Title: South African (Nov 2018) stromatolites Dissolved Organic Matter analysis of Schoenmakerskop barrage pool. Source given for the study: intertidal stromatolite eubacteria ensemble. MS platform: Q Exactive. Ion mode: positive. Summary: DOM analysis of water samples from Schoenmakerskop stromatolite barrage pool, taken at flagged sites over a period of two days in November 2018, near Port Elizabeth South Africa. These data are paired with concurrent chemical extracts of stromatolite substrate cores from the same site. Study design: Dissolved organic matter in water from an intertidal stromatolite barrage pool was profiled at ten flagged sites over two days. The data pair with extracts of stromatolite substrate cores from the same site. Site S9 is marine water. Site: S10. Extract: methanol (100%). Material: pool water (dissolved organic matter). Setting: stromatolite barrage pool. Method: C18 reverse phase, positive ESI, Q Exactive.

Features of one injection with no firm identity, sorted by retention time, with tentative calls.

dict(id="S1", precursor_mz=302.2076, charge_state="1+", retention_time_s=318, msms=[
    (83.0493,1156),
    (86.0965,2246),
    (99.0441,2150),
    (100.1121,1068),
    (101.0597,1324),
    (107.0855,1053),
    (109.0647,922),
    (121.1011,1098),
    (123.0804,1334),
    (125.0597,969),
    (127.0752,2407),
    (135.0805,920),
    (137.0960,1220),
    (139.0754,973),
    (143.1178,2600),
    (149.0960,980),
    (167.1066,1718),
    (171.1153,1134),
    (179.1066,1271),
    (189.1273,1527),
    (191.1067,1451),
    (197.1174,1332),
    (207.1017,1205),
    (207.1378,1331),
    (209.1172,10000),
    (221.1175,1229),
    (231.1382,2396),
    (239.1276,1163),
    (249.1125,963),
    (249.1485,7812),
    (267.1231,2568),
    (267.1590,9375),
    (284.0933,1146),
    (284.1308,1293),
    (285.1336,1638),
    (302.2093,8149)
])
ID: Low-mass fragments fit 167.1066 C10H15O2+, 149.0960 C10H13O+, 143.1178 C7H15N2O+, 139.0754 C8H11O2+, 137.0960 C9H13O+, 135.0805 C9H11O+, 127.0752 C7H11O2+, 125.0597 C7H9O2+, 123.0804 C8H11O+, 109.0647 C7H9O+, 107.0855 C8H11+, 101.0597 C5H9O2+, 100.1121 C6H14N+, 99.0441 C5H7O2+, 86.0965 C5H12N+, 83.0493 C5H7O+.

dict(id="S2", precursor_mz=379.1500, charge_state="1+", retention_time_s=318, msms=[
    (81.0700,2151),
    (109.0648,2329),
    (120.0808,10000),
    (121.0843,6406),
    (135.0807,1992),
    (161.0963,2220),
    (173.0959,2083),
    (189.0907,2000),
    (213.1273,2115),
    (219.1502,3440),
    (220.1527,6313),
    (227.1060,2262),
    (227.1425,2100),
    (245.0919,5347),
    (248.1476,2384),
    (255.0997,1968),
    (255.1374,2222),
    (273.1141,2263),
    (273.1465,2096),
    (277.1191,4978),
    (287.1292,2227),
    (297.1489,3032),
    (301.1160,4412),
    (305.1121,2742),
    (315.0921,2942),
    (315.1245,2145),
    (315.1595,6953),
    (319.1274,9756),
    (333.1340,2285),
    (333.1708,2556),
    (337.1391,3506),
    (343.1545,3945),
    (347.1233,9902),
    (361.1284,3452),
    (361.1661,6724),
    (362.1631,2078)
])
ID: Ion formula probably C18H23N2O7+.

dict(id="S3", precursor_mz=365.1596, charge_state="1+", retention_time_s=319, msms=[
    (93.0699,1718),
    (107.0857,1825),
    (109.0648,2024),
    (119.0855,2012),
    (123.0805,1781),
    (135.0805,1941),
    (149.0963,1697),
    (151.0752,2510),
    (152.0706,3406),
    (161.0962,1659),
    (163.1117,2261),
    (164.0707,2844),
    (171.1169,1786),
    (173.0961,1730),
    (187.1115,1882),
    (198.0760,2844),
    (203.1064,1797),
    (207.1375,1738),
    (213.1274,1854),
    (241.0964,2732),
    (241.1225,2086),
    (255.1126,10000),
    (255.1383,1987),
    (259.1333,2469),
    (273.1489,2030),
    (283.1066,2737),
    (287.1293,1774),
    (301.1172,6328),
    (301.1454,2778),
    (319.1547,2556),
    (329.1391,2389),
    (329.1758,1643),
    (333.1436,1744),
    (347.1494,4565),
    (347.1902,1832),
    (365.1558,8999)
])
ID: Precursor loses H2O to 347.1494, 2 H2O to 329.1391, CH2O2 to 319.1547, C6H10O5 to 203.1064. Low-mass fragments fit 171.1169 C13H15+, 163.1117 C11H15O+, 152.0706 C8H10NO2+, 151.0752 C9H11O2+, 149.0963 C10H13O+, 135.0805 C9H11O+, 123.0805 C8H11O+, 119.0855 C9H11+, 109.0648 C7H9O+, 107.0857 C8H11+, 93.0699 C7H9+.

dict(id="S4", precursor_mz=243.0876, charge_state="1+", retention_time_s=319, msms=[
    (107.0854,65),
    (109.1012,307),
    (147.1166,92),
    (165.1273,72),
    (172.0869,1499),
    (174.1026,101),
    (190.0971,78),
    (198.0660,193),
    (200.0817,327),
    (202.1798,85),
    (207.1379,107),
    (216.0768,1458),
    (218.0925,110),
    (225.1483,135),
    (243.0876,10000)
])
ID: [M+H]+ of C12H10N4O2; best candidate, uncertain: lumichrome, Cc1cc2nc3[nH]c(=O)[nH]c(=O)c3nc2cc1C. Class: Pteridines and derivatives. A better scan would help confirm this. (p = 0.59).
Possible structures for C12H10N4O2 [M+H]+ (probability): lumichrome, Cc1cc2nc3[nH]c(=O)[nH]c(=O)c3nc2cc1C (59%) | 8,9-dimethyl-1H-pyrimido[5,4-c]cinnoline-2,4-dione, Cc1cc2nnc3c(=O)[nH]c(=O)[nH]c3c2cc1C (11%) | 1,8-dimethylbenzo[g]pteridine-2,4-dione, Cc1ccc2nc3c(=O)[nH]c(=O)n(C)c3nc2c1 (5%) | something else (25%)
Peaks: 172.0869 C10H10N3+ (loss of C2HNO2) | 198.0660 C11H8N3O+ (loss of CH3NO) | 200.0817 C11H10N3O+ (loss of HNCO) | 216.0768 C11H10N3O2+ (loss of HCN) | 243.0876 precursor

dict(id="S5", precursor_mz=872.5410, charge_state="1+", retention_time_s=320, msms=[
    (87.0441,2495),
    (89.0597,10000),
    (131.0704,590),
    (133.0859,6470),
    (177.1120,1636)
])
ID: [M+NH4]+ of C38H78O20, probably OCCOCCOCCOCCOCCOCCOCCOCCOCCOCCOCCOCCOCCOCCOCCOCCOCCOCCOCCO. Class: Organooxygen compounds. (p = 0.73).
Possible structures for C38H78O20 [M+NH4]+ (probability): OCCOCCOCCOCCOCCOCCOCCOCCOCCOCCOCCOCCOCCOCCOCCOCCOCCOCCOCCO (73%) | something else (27%)
Peaks: 87.0441 C4H7O2+ | 89.0597 C4H9O2+ from *CCOCCO | 131.0704 C6H11O3+ | 133.0859 C6H13O3+ from *CCOCCOCCO | 177.1120 C8H17O4+ from *CCOCCOCCOCCO

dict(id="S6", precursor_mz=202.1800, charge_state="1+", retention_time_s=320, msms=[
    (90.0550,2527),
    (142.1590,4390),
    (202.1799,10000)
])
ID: C11H24NO2+; most likely C11H23NO2 as [M+H]+. No structure assigned. Class: Carboxylic acids and derivatives. (p = 0.97).
Peaks: 90.0550 C3H8NO2+ (loss of C8H16) | 142.1590 C9H20N+ (loss of C2H4O2) | 202.1799 precursor

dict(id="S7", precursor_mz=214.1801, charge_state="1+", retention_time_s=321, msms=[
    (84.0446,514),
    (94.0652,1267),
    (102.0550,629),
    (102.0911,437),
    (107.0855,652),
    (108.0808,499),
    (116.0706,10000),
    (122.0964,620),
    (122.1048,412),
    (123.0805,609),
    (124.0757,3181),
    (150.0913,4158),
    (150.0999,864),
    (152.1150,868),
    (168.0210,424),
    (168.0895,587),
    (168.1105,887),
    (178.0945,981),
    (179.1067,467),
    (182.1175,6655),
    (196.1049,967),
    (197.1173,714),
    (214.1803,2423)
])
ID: [M+H]+ of C12H23NO2; best candidate, uncertain: 1-heptan-2-ylpyrrolidine-2-carboxylic acid, CCCCCC(C)N1CCCC1C(=O)O.

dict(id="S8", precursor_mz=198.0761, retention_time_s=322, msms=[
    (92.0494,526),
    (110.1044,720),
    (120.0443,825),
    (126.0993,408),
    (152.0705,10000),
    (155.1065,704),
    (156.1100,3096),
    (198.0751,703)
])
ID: C9H12NO4+; most likely C9H11NO4 as [M+H]+. No structure assigned. (p = 0.82).
Peaks: 92.0494 C6H6N+ (loss of C3H6O4) | 120.0443 C7H6NO+ (loss of C2H6O3) | 152.0705 C8H10NO2+ (loss of CH2O2) | 198.0751 precursor

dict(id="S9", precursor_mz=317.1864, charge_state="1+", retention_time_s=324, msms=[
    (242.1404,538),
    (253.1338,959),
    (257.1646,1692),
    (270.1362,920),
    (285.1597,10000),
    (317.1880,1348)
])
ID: Tentatively Amquinate, CCCc1cc2c(O)c(C(=O)OC)cnc2cc1N(CC)CC or a related isomer (C18H24N2O3, [M+H]+). (p = 0.52).
Possible structures for C18H24N2O3 [M+H]+ (probability): Amquinate, CCCc1cc2c(O)c(C(=O)OC)cnc2cc1N(CC)CC (19%) | CCC1=C(C)C(=O)NC1=Cc1[nH]c(C)c(C)c1CCC(=O)OC (8%) | something else (73%)
Peaks: 253.1338 C16H17N2O+ (loss of C2H8O2) | 257.1646 C16H21N2O+ (loss of C2H4O2) | 285.1597 C17H21N2O2+ (loss of CH4O) | 317.1880 precursor

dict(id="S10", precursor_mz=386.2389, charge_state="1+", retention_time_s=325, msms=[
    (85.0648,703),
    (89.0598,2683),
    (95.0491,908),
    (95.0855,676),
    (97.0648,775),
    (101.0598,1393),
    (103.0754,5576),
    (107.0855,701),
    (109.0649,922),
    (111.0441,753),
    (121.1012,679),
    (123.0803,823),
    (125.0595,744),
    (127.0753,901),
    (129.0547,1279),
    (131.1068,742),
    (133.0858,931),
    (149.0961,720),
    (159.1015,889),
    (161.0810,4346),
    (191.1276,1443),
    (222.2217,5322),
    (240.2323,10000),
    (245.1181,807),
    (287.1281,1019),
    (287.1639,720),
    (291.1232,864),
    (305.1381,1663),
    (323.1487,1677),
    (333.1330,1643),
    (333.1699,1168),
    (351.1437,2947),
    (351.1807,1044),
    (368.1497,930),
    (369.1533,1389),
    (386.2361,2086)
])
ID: Ion formula probably C16H36NO9+. This spectrum alone may not be enough to confirm it. (p = 0.77).
Peaks: 85.0648 C5H9O+ | 89.0598 C4H9O2+ | 95.0491 C6H7O+ | 95.0855 C7H11+ | 97.0648 C6H9O+ | 101.0598 C5H9O2+ | 103.0754 C5H11O2+ | 107.0855 C8H11+ | 109.0649 C7H9O+ | 111.0441 C6H7O2+ | 123.0803 C8H11O+ | 125.0595 C7H9O2+ | 127.0753 C7H11O2+ | 129.0547 C6H9O3+ | 131.1068 C7H15O2+ | 133.0858 C6H13O3+ | 149.0961 C10H13O+ | 159.1015 C8H15O3+ | 161.0810 C7H13O4+ | 191.1276 C9H19O4+ (loss of C7H17NO5) | 222.2217 C15H28N+ (loss of CH8O9) | 240.2323 C15H30NO+ (loss of CH6O8) | 386.2361 precursor

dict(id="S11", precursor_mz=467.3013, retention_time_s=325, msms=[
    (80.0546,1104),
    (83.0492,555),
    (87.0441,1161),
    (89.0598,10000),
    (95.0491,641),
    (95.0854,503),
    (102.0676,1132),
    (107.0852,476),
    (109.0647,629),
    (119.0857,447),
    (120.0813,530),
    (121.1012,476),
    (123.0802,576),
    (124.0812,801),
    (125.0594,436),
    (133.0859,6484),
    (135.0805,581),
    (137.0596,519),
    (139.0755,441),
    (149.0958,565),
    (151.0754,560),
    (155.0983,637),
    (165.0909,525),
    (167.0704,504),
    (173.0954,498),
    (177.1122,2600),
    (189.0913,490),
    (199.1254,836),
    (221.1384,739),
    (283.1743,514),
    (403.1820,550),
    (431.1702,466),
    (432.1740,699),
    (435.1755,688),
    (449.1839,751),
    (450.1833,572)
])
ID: Low-mass fragments fit 167.0704 C9H11O3+, 165.0909 C10H13O2+, 151.0754 C9H11O2+, 149.0958 C10H13O+, 137.0596 C8H9O2+, 135.0805 C9H11O+, 133.0859 C6H13O3+, 123.0802 C8H11O+, 109.0647 C7H9O+, 95.0854 C7H11+, 95.0491 C6H7O+, 89.0598 C4H9O2+, 87.0441 C4H7O2+, 83.0492 C5H7O+. Formula candidates: C26H43O7+, score 0.30.

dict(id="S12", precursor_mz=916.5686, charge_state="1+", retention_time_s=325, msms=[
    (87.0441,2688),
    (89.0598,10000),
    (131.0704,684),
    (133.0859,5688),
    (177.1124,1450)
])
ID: [M+NH4]+ of C40H82O21, probably OCCOCCOCCOCCOCCOCCOCCOCCOCCOCCOCCOCCOCCOCCOCCOCCOCCOCCOCCOCCO. Class: Organooxygen compounds. (p = 0.77).
Possible structures for C40H82O21 [M+NH4]+ (probability): OCCOCCOCCOCCOCCOCCOCCOCCOCCOCCOCCOCCOCCOCCOCCOCCOCCOCCOCCOCCO (77%) | something else (23%)
Peaks: 87.0441 C4H7O2+ | 89.0598 C4H9O2+ from *CCOCCO | 131.0704 C6H11O3+ | 133.0859 C6H13O3+ from *CCOCCOCCO | 177.1124 C8H17O4+ from *CCOCCOCCOCCO

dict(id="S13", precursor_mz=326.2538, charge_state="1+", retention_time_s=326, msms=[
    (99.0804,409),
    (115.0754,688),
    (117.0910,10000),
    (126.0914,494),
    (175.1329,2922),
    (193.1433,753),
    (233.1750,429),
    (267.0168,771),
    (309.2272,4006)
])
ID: Tentatively PPG (5), CC(O)COC(C)COC(C)COC(C)COC(C)CO or a related isomer (C15H32O6, [M+NH4]+). Class: Organooxygen compounds. (p = 0.55).
Possible structures for C15H32O6 [M+NH4]+ (probability): PPG (5), CC(O)COC(C)COC(C)COC(C)COC(C)CO (32%) | OCCCOCCCOCCCOCCCOCCCO (22%) | CC(O)COCC(C)OCC(C)OCC(C)OCC(C)O (in silico) (6%) | CC(O)COC(C)COCC(C)OCC(C)OCC(C)O (4%) | CC(O)COCC(C)OC(C)COCC(C)OC(C)CO (3%) | something else (33%)
Peaks: 99.0804 C6H11O+ | 115.0754 C6H11O2+ | 117.0910 C6H13O2+ | 175.1329 C9H19O3+ (loss of C6H17NO3) | 193.1433 C9H21O4+ (loss of C6H15NO2) | 233.1750 C12H25O4+ (loss of C3H11NO2) | 309.2272 C15H33O6+ (loss of NH3)

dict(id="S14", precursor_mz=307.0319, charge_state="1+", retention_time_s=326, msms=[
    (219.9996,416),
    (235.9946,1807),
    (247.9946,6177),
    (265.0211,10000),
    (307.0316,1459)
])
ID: Ion formula probably C12H11N4O2S2+. (p = 0.54).
Peaks: 219.9996 C9H6N3S2+ (loss of C3H5NO2) | 235.9946 C9H6N3OS2+ (loss of C3H5NO) | 247.9946 C10H6N3OS2+ (loss of C2H5NO) | 265.0211 C10H9N4OS2+ (loss of C2H2O) | 307.0316 precursor

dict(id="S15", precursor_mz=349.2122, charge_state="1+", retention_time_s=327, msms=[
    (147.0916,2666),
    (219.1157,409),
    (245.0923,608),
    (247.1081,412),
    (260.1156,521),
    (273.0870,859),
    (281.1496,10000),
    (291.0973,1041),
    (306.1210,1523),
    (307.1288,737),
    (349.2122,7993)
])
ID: Ion formula C19H29N2O4+; adduct and structure open. A better scan would help confirm this. (p = 0.97).
Peaks: 147.0916 C9H11N2+ | 247.1081 C13H15N2O3+ (loss of C6H14O) | 281.1496 C14H21N2O4+ (loss of C5H8) | 349.2122 precursor

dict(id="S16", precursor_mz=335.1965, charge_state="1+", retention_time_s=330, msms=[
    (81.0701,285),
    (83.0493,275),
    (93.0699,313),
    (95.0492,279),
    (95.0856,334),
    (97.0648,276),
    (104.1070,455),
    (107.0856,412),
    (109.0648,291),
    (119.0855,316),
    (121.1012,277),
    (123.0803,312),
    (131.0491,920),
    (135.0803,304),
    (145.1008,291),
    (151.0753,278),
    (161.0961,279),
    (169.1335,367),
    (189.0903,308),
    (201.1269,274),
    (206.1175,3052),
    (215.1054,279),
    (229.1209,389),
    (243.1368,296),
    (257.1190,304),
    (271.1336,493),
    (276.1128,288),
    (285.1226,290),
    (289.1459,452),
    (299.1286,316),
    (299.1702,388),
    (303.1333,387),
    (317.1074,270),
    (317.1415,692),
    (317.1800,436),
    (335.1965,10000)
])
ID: Ion formula probably C18H27N2O4+. (p = 0.65).
Peaks: 81.0701 C6H9+ | 83.0493 C5H7O+ | 93.0699 C7H9+ | 95.0492 C6H7O+ | 95.0856 C7H11+ | 97.0648 C6H9O+ | 104.1070 C5H14NO+ | 107.0856 C8H11+ | 109.0648 C7H9O+ | 119.0855 C9H11+ | 123.0803 C8H11O+ | 131.0491 C9H7O+ | 135.0803 C9H11O+ | 145.1008 C11H13+ (loss of C7H14N2O4) | 151.0753 C9H11O2+ (loss of C9H16N2O2) | 161.0961 C11H13O+ (loss of C7H14N2O3) | 169.1335 C9H17N2O+ (loss of C9H10O3) | 189.0903 C12H13O2+ (loss of C6H14N2O2) | 201.1269 C14H17O+ (loss of C4H10N2O3) | 206.1175 C12H16NO2+ (loss of C6H11NO2) | 271.1336 C17H19O3+ (loss of CH8N2O) | 335.1965 precursor
